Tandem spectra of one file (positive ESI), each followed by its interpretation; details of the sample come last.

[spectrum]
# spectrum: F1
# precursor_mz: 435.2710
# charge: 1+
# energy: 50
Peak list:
70.0651 / 99 [C4H8N+]
86.0963 / 100 [C5H12N+]
98.9991 / 39
288.2021 / 77 [C12H26N5O3+]
ID: Ion formula probably C21H35N6O4+. (p = 0.52). Elutes at 493 s.

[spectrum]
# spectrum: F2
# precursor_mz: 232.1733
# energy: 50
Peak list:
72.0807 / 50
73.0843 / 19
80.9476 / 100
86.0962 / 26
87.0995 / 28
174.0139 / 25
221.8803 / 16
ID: The ion is C11H23N2O3+. The selected precursor is its M+1 isotope peak. The spectrum may be mixed. Elutes at 493 s.

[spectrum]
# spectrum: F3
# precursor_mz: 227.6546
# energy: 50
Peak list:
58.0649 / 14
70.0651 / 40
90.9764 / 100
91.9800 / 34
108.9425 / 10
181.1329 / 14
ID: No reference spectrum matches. No confident formula. The spectrum may be mixed. Elutes at 493 s.

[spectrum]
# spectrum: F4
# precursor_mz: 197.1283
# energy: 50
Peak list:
70.0651 / 49 [C4H8N+]
80.9478 / 79
81.0976 / 19
84.0445 / 22 [C4H6NO+]
92.0076 / 23
98.0599 / 100 [C5H8NO+]
ID: Ion formula probably C10H17N2O2+. (p = 0.86) The spectrum may be mixed. Elutes at 494 s.

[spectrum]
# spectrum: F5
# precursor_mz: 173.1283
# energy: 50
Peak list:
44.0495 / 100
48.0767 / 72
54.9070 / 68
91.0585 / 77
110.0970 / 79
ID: Ion formula probably C8H17N2O2+. Much of the strong signal is not assigned to this ion. Elutes at 494 s.

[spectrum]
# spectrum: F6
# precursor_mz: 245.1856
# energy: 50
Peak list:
69.0697 / 10 [C5H9+]
70.0650 / 10 [C4H8N+]
86.0963 / 100 [C5H12N+]
87.8787 / 5
101.1267 / 5
184.9801 / 12
ID: Tentatively H-Leu-Ile-OH, CCC(C)C(NC(=O)C(N)CC(C)C)C(=O)O or a related isomer (C12H24N2O3, [M+H]+). (p = 0.57). Elutes at 494 s.

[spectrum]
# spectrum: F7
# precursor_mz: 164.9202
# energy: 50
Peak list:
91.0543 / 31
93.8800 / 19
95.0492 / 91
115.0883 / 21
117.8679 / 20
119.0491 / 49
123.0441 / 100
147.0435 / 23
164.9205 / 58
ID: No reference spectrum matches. No confident formula. Elutes at 494 s.

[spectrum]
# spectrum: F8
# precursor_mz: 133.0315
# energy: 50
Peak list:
44.9793 / 26 [CHS+]
58.9949 / 13 [C2H3S+]
61.0105 / 77 [C2H5S+]
72.0030 / 12
85.0282 / 17 [C4H5O2+]
87.0261 / 100 [C4H7S+]
87.0996 / 29
133.0320 / 32 [C5H9O2S+ (precursor)]
ID: C5H9O2S+; most likely C5H8O2S as [M+H]+. No structure assigned. (p = 0.72) The spectrum may be mixed. Elutes at 494 s.
Structure candidates for C5H8O2S [M+H]+, most likely first: 0.19 3-methylsulfanyloxolan-2-one, CSC1CCOC1=O; 0.81 other

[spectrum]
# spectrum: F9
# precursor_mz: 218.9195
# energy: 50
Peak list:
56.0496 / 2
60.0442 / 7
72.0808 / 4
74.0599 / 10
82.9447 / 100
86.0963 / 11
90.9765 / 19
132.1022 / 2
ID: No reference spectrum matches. No confident formula. Elutes at 495 s.

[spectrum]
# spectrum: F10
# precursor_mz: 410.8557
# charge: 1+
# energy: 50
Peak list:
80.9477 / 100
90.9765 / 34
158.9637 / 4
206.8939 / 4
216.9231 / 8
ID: Reads as inorganic or metal-containing ion. (p = 0.80). Elutes at 495 s.

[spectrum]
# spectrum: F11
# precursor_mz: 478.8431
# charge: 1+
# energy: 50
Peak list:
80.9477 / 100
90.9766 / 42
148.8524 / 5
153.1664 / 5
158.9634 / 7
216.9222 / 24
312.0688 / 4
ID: Reads as inorganic or metal-containing ion. (p = 0.80). Elutes at 495 s.

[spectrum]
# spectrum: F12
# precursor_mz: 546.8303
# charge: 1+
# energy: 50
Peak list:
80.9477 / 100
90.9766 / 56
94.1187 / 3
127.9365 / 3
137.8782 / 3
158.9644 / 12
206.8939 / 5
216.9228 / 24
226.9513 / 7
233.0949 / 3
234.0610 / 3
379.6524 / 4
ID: Reads as inorganic or metal-containing ion. (p = 0.80). Elutes at 495 s.

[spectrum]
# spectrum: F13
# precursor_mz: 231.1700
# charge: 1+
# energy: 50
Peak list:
55.0543 / 14 [C4H7+]
69.0698 / 6 [C5H9+]
72.0807 / 100 [C4H10N+]
86.0963 / 89 [C5H12N+]
100.8599 / 4
ID: Tentatively ValylIsoleucine, CCC(C)C(NC(=O)C(N)C(C)C)C(=O)O or a related isomer (C11H22N2O3, [M+H]+). (p = 0.55). Elutes at 497 s.

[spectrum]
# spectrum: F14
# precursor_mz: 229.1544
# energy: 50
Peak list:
70.0650 / 100 [C4H8N+]
90.9766 / 7
92.9810 / 3
ID: Tentatively Pro-ile, CCC(C)C(NC(=O)C1CCCN1)C(=O)O or a related isomer (C11H20N2O3, [M+H]+). (p = 0.57). Elutes at 497 s.
Structure candidates for C11H20N2O3 [M+H]+, most likely first: 0.36 Pro-ile, CCC(C)C(NC(=O)C1CCCN1)C(=O)O; 0.64 other

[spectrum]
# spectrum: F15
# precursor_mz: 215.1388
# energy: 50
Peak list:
70.0650 / 100 [C4H8N+]
72.0812 / 4 [C4H10N+]
ID: Likely H-Pro-Val-OH, CC(C)C(NC(=O)C1CCCN1)C(=O)O or a close isomer (C10H18N2O3, [M+H]+). Likely class: Carboxylic acids and derivatives. (p = 0.78). Elutes at 497 s.
Structure candidates for C10H18N2O3 [M+H]+, most likely first: 0.78 H-Pro-Val-OH, CC(C)C(NC(=O)C1CCCN1)C(=O)O; 0.22 other

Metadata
Instrument: Thermo Orbitrap Exploris 240
Run type: pooled QC
Sample: material: Bacterial cells
Data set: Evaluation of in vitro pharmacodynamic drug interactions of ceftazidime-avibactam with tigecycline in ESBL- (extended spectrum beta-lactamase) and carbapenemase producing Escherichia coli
